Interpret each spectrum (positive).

spec = Spectrum(spectrum=1, precMz=432.2957, mz_array=np.array([89.0601, 93.0708, 121.0642, 128.9536, 165.0903, 177.1260, 221.1542, 243.1250, 288.1534]), intensity_array=np.array([43, 18, 34, 16, 29, 100, 80, 22, 28]), ann=["C4H9O2+", "C7H9+", "C8H9O+", "", "C10H13O2+", "", "C14H21O2+", "", ""])
Call: Likely formula C22H38O7 ([M+NH4]+, ion C22H42NO7+). This scan alone may not settle the call. Retention 5.4 min.
Ranked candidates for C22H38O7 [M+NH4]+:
CC(C)(C)c1ccc(OCCOCCOCCOCCOCCOCCO)cc1 (in silico): 11%
something else: 89%

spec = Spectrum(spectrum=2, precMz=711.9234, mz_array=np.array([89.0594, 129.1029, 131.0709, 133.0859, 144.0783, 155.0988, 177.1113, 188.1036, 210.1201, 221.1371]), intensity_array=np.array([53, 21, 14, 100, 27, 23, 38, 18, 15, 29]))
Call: Fragments with one fitting formula: 131.0709 C6H11O3+, 129.1029 C6H13N2O+, 89.0594 C4H9O2+. No formula scored well. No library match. Retention 4.2 min.

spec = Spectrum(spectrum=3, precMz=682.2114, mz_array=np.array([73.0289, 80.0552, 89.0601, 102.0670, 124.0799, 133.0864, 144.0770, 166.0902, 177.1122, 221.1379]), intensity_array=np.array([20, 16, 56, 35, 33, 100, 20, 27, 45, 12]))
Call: Fragments with one fitting formula: 89.0601 C4H9O2+, 73.0289 C3H5O2+. No formula scored well. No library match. Retention 4.9 min.

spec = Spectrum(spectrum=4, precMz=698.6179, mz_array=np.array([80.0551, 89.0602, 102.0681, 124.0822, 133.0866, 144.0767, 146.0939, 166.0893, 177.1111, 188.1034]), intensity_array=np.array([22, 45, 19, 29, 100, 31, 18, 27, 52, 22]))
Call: Fragments with one fitting formula: 144.0767 C5H10N3O2+, 89.0602 C4H9O2+. No formula scored well. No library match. Retention 4.9 min.

spec = Spectrum(spectrum=5, precMz=701.4129, mz_array=np.array([142.9393, 305.1110, 311.1290, 312.1325, 313.1185, 413.2685, 447.0438, 465.0599, 661.2337, 701.4125]), intensity_array=np.array([5, 4, 65, 16, 5, 7, 9, 6, 8, 100]), ann=["", "", "C19H19O4+", "", "", "", "", "", "", "C34H62NaO13+ precursor"])
Call: Likely formula C34H62O13 ([M+Na]+, ion C34H62NaO13+). This ion alone may not settle the call. Retention 5.6 min.

spec = Spectrum(spectrum=6, precMz=420.2589, mz_array=np.array([89.0607, 93.0689, 121.0651, 122.0678, 133.0859, 165.0914, 177.1133, 209.1146, 220.9378, 345.1844]), intensity_array=np.array([7, 10, 100, 14, 25, 38, 5, 6, 5, 11]), ann=["C4H9O2+ (*CCOCCO)", "", "C8H9O+ (*CCOc1ccccc1)", "", "", "C10H13O2+ (*CCOCCOc1ccccc1)", "C8H17O4+ (*CCOCCOCCOCCO)", "", "", ""])
Call: Likely OCCOCCOCCOCCOCCOCCOCCOc1ccccc1 (C20H34O8, [M+NH4]+). Retention 4.3 min.
Ranked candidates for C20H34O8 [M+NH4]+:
OCCOCCOCCOCCOCCOCCOCCOc1ccccc1: 76%
something else: 24%

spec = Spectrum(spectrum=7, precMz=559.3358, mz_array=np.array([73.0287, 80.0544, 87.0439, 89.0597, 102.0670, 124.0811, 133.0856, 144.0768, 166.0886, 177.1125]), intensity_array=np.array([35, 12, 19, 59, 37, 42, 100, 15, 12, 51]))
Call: Fragments with one fitting formula: 89.0597 C4H9O2+, 87.0439 C4H7O2+, 73.0287 C3H5O2+. No formula scored well. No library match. Retention 4.9 min.

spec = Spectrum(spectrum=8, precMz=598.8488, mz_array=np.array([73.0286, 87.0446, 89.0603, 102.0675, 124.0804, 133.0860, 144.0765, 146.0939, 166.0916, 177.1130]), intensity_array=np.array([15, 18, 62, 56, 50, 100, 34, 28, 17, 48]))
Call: Fragments with one fitting formula: 144.0765 C5H10N3O2+, 89.0603 C4H9O2+, 87.0446 C4H7O2+, 73.0286 C3H5O2+. No formula scored well. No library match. Retention 5.0 min.

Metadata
Source: Homo sapiens
Mass spectrometer: maXis
Study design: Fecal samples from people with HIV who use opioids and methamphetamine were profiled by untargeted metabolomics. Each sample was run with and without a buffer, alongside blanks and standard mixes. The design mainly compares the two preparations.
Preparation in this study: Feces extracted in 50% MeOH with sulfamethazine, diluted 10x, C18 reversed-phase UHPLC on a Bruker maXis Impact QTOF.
Extract: 50% methanol
Clinical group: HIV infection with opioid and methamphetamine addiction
Treatment: with buffer
Method: C18 RP-UHPLC, Bruker maXis Impact
Material: feces
Title: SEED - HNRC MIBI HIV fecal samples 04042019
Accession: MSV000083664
